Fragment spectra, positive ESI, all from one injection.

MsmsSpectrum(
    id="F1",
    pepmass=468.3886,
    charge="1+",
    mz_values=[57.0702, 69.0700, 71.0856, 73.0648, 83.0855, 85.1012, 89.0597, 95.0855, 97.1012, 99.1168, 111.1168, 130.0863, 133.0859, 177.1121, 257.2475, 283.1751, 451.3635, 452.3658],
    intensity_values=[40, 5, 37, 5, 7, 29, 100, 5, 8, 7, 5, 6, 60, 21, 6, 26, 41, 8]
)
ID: Peaks explained: 451.3635 C24H51O7+, 71.0856 C5H11+, 57.0702 C4H9+. [M+NH4]+ of C24H50O7; a weak lead is Hexaethylene glycol monododecyl ether, CCCCCCCCCCCCOCCOCCOCCOCCOCCOCCO or something close to it. Likely class: Organooxygen compounds. Elutes at 7.0 min.
Structure candidates for C24H50O7 [M+NH4]+, most likely first: Hexaethylene glycol monododecyl ether, CCCCCCCCCCCCOCCOCCOCCOCCOCCOCCO: 0.56; something else: 0.44

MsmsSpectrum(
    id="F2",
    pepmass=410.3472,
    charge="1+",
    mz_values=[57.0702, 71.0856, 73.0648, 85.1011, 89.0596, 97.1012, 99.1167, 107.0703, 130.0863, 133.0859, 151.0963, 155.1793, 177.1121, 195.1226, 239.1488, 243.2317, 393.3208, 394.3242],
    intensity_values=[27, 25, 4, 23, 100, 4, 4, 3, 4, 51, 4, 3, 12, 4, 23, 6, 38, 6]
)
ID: Mass differences fit NH3 to 393.3208. Fragment formulas: 393.3208 C21H45O6+, 239.1488 C10H23O6+, 85.1011 C6H13+, 73.0648 C4H9O+, 71.0856 C5H11+, 57.0702 C4H9+. [M+NH4]+ of C21H44O6; a weak lead is 2-[2-[2-[2-(2-undecoxyethoxy)ethoxy]ethoxy]ethoxy]ethanol, CCCCCCCCCCCOCCOCCOCCOCCOCCO or something close to it. Likely class: Organooxygen compounds. Elutes at 6.9 min.
Structure candidates for C21H44O6 [M+NH4]+, most likely first: 2-[2-[2-[2-(2-undecoxyethoxy)ethoxy]ethoxy]ethoxy]ethanol, CCCCCCCCCCCOCCOCCOCCOCCOCCO: 0.57; CC(C)CCCCCCCCOCCOCCOCCOCCOCCO: 0.06; CCCCCCCC(C)CCOCCOCCOCCOCCOCCO: 0.05; CCC(C)CCCCCCCOCCOCCOCCOCCOCCO: 0.05; something else: 0.27

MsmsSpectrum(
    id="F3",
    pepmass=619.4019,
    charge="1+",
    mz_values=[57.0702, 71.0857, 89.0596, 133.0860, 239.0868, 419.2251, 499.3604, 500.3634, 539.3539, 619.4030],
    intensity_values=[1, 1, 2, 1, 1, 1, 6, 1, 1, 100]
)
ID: Ion C30H60NaO11+, likely [M+Na]+ of C30H60O11; structure open. This ion alone may not settle the call. Elutes at 6.9 min.

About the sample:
Source given for the study: built environment
Mass spectrometer: Q Exactive
Run details: material: metal surface swab; extract: 50% ethanol; method: C18 positive ESI Q Exactive Plus; setting: teaching building; surface location: water_fountain
Title: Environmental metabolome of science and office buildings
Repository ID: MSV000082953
